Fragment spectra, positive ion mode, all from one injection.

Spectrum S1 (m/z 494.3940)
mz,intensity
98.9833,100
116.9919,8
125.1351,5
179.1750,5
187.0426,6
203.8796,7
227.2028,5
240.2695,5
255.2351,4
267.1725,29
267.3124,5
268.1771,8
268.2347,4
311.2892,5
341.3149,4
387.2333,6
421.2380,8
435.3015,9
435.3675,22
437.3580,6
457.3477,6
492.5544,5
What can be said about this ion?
Best ion formula, uncertain: C26H57NO5P+. This scan alone may not settle the call. RT = 8.9 min.
Fragment ions: 98.9833: H4O4P+ | 240.2695: C16H34N+

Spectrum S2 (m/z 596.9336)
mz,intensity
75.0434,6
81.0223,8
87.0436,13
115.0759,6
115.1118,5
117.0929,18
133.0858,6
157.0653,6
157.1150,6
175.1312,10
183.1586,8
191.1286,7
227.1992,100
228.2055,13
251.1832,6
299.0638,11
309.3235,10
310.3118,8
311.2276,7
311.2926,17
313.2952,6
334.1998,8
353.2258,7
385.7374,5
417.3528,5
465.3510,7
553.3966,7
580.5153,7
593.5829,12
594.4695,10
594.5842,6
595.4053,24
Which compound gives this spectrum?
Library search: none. No confident formula. Low-mass fragments fit 115.1118 C7H15O+, 115.0759 C6H11O2+, 87.0436 C4H7O2+, 75.0434 C3H7O2+. RT = 8.6 min

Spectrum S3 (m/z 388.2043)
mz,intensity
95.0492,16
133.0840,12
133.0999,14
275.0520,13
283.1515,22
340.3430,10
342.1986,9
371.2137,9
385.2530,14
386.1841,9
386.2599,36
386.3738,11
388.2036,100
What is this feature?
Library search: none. No confident formula. Losses from the precursor: CH2O2 to 342.1986. Low-mass fragments fit 95.0492 C6H7O+. RT = 10.3 min

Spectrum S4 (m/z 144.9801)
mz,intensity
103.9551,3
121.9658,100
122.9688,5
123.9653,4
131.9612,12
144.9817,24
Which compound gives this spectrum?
Likely inorganic or metal-containing ion. RT = 10.5 min

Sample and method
Source: Homo sapiens
Mass spectrometer: maXis impact HD
Run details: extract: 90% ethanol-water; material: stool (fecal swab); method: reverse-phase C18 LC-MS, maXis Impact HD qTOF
Data set: American Gut Phase 1 - Metabolomics
